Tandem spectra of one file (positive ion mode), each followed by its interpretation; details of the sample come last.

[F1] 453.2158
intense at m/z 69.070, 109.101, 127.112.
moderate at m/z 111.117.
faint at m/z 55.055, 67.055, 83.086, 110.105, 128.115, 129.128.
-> Tentative composition C20H37O9S+. This ion alone may not settle the call. Retention 3.6 min.
Peaks:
69.070 = C5H9+
83.086 = C6H11+
109.101 = C8H13+
111.117 = C8H15+
127.112 = C8H15O+
129.128 = C8H17O+

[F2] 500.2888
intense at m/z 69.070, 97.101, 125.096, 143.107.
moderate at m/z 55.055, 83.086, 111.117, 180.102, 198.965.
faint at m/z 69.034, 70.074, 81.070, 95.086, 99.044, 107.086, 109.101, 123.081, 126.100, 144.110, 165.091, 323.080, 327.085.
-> Low-mass fragments fit 143.107 C8H15O2+, 125.096 C8H13O+, 123.081 C8H11O+, 111.117 C8H15+, 109.101 C8H13+, 107.086 C8H11+, 99.044 C5H7O2+, 97.101 C7H13+, 95.086 C7H11+, 83.086 C6H11+, 81.070 C6H9+, 69.070 C5H9+, 69.034 C4H5O+, 55.055 C4H7+. Retention 3.6 min.

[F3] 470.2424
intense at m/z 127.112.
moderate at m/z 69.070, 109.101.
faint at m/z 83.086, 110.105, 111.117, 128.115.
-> Tentative composition C20H40NO9S+. This ion alone may not settle the call. Retention 3.7 min.
Peaks:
69.070 = C5H9+
109.101 = C8H13+
111.117 = C8H15+
127.112 = C8H15O+

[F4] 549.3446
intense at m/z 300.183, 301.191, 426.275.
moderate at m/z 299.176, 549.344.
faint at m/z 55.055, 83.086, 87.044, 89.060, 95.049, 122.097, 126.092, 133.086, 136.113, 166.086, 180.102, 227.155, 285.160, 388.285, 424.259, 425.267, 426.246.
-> C32H45N4O4+; most likely C32H44N4O4 as [M+H]+. No structure assigned. Class: Tetrapyrroles and derivatives. A better scan would help confirm this. Retention 3.8 min.
Peaks:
55.055 = C4H7+
83.086 = C6H11+
122.097 = C8H12N+
126.092 = C7H12NO+
136.113 = C9H14N+
180.102 = C10H14NO2+
299.176 = C18H23N2O2+
300.183 = C18H24N2O2+•
301.191 = C18H25N2O2+
388.285 = C24H38NO3+
426.275 = C25H36N3O3+
549.344 = C32H45N4O4+ (precursor)

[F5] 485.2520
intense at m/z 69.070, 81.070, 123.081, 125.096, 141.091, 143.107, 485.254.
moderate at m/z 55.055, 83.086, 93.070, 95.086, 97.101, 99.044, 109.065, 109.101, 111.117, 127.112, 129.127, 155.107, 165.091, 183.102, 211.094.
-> C26H38NaO7+; most likely C26H38O7 as [M+Na]+. No structure assigned. This ion alone may not settle the call. Retention 3.8 min.
Peaks:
55.055 = C4H7+
69.070 = C5H9+
81.070 = C6H9+
83.086 = C6H11+
93.070 = C7H9+
95.086 = C7H11+
97.101 = C7H13+
99.044 = C5H7O2+
109.065 = C7H9O+
109.101 = C8H13+
111.117 = C8H15+
123.081 = C8H11O+
125.096 = C8H13O+
127.112 = C8H15O+
129.127 = C8H17O+
141.091 = C8H13O2+
143.107 = C8H15O2+
155.107 = C9H15O2+
165.091 = C10H13O2+
183.102 = C10H15O3+
211.094 = C9H16NaO4+
485.254 = C26H38NaO7+ (precursor)

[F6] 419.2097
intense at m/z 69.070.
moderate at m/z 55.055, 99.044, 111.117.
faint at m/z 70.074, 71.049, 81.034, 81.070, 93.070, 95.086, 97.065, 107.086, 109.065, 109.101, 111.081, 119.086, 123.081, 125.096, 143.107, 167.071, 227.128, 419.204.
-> Low-mass fragments fit 125.096 C8H13O+, 111.117 C8H15+, 111.081 C7H11O+, 99.044 C5H7O2+, 95.086 C7H11+, 71.049 C4H7O+, 69.070 C5H9+, 55.055 C4H7+. Retention 3.6 min.

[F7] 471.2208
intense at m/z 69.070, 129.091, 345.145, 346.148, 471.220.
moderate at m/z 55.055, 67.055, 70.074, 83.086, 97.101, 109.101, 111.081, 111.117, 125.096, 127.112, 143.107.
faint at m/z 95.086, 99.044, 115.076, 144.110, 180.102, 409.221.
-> Low-mass fragments fit 143.107 C8H15O2+, 129.091 C7H13O2+, 127.112 C8H15O+, 125.096 C8H13O+, 115.076 C6H11O2+, 111.117 C8H15+, 111.081 C7H11O+, 109.101 C8H13+, 99.044 C5H7O2+, 97.101 C7H13+, 95.086 C7H11+, 83.086 C6H11+, 69.070 C5H9+, 67.055 C5H7+, 55.055 C4H7+. Retention 3.6 min.

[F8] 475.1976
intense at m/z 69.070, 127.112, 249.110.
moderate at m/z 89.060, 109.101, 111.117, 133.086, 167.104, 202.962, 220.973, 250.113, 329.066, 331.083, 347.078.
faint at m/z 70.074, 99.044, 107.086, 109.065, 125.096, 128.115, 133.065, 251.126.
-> Tentative composition C20H36NaO9S+. Retention 3.7 min.
Peaks:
69.070 = C5H9+
89.060 = C4H9O2+
99.044 = C5H7O2+
107.086 = C8H11+
109.065 = C7H9O+
109.101 = C8H13+
111.117 = C8H15+
125.096 = C8H13O+
127.112 = C8H15O+
133.065 = C9H9O+
133.086 = C6H13O3+
167.104 = C8H16NaO2+
202.962 = C4H4NaO6S+
220.973 = C4H6NaO7S+
249.110 = C12H18NaO4+
251.126 = C12H20NaO4+
329.066 = C12H18NaO7S+
331.083 = C12H20NaO7S+
347.078 = C12H20NaO8S+

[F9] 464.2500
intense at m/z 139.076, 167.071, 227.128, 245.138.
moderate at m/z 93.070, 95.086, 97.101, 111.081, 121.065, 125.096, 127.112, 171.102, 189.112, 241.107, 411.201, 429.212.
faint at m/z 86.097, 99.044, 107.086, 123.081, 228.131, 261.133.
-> Tentative composition C21H38NO10+. Retention 3.6 min.
Peaks:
93.070 = C7H9+
95.086 = C7H11+
97.101 = C7H13+
99.044 = C5H7O2+
107.086 = C8H11+
111.081 = C7H11O+
121.065 = C8H9O+
123.081 = C8H11O+
125.096 = C8H13O+
127.112 = C8H15O+
139.076 = C8H11O2+
167.071 = C9H11O3+
171.102 = C9H15O3+
189.112 = C9H17O4+
227.128 = C12H19O4+
241.107 = C12H17O5+
245.138 = C12H21O5+
261.133 = C12H21O6+
411.201 = C21H31O8+
429.212 = C21H33O9+

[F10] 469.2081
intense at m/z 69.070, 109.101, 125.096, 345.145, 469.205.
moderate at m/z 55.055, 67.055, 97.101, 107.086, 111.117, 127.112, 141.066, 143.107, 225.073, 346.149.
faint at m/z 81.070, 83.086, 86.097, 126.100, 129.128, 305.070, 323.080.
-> Ranked ion formulas (unconfirmed): C24H29N4O6+ 0.19. Low-mass fragments fit 143.107 C8H15O2+, 141.066 C6H9N2O2+, 129.128 C8H17O+, 127.112 C8H15O+, 125.096 C8H13O+, 111.117 C8H15+, 109.101 C8H13+, 107.086 C8H11+, 97.101 C7H13+, 86.097 C5H12N+, 83.086 C6H11+, 81.070 C6H9+, 69.070 C5H9+, 67.055 C5H7+, 55.055 C4H7+. Retention 3.6 min.

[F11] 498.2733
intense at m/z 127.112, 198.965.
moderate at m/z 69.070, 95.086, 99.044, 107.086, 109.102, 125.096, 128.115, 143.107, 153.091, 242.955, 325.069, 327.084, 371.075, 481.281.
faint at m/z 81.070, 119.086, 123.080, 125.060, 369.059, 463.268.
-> Low-mass fragments fit 143.107 C8H15O2+, 127.112 C8H15O+, 125.096 C8H13O+, 125.060 C7H9O2+, 123.080 C8H11O+, 119.086 C9H11+, 109.102 C8H13+, 107.086 C8H11+, 99.044 C5H7O2+, 95.086 C7H11+, 81.070 C6H9+, 69.070 C5H9+. Retention 3.7 min.

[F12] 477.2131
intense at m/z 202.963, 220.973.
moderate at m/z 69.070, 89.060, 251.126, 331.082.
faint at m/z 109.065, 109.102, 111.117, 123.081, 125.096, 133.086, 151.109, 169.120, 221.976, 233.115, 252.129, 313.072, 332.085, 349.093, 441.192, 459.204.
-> C20H38NaO9S+; most likely C20H38O9S as [M+Na]+. No structure assigned. Class: Fatty Acyls. Retention 3.6 min.
Peaks:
69.070 = C5H9+
89.060 = C4H9O2+
133.086 = C6H13O3+
151.109 = C8H16NaO+
169.120 = C8H18NaO2+
202.963 = C4H4NaO6S+
220.973 = C4H6NaO7S+
251.126 = C12H20NaO4+
331.082 = C12H20NaO7S+
349.093 = C12H22NaO8S+

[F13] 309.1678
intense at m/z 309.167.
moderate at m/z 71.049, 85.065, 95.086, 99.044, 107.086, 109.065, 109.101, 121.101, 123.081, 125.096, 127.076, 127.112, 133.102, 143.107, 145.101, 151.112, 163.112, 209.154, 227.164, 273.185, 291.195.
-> C15H26NaO5+; most likely C15H26O5 as [M+Na]+. No structure assigned. Retention 3.8 min.
Peaks:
71.049 = C4H7O+
85.065 = C5H9O+
95.086 = C7H11+
99.044 = C5H7O2+
107.086 = C8H11+
109.065 = C7H9O+
109.101 = C8H13+
121.101 = C9H13+
123.081 = C8H11O+
125.096 = C8H13O+
127.076 = C7H11O2+
127.112 = C8H15O+
133.102 = C10H13+
143.107 = C8H15O2+
145.101 = C11H13+
151.112 = C10H15O+
163.112 = C11H15O+
209.154 = C13H21O2+
227.164 = C13H23O3+
309.167 = C15H26NaO5+ (precursor)

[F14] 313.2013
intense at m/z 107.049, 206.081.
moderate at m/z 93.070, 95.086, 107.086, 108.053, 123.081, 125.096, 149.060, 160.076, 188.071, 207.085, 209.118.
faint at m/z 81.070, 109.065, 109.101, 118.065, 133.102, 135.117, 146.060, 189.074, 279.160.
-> Tentative composition C17H29O5+. Retention 3.7 min.
Peaks:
81.070 = C6H9+
93.070 = C7H9+
95.086 = C7H11+
107.049 = C7H7O+
107.086 = C8H11+
109.065 = C7H9O+
109.101 = C8H13+
123.081 = C8H11O+
125.096 = C8H13O+
133.102 = C10H13+
135.117 = C10H15+
149.060 = C9H9O2+
209.118 = C12H17O3+
279.160 = C16H23O4+

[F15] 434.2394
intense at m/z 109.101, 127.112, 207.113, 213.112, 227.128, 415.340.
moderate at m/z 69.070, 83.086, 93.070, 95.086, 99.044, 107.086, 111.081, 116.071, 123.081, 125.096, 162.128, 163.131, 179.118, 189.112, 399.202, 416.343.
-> Composition C20H36NO9+; not identified further. A better scan would help confirm this. Retention 3.7 min.
Peaks:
69.070 = C5H9+
83.086 = C6H11+
93.070 = C7H9+
95.086 = C7H11+
99.044 = C5H7O2+
107.086 = C8H11+
109.101 = C8H13+
111.081 = C7H11O+
123.081 = C8H11O+
125.096 = C8H13O+
127.112 = C8H15O+
162.128 = C11H16N+
189.112 = C9H17O4+
213.112 = C11H17O4+
227.128 = C12H19O4+
399.202 = C20H31O8+

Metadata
Organism: Homo sapiens
Mass spectrometer: Q Exactive
Study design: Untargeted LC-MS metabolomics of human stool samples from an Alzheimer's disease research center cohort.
This injection: material: stool
Dataset: U19 Stanford ADRC Samples
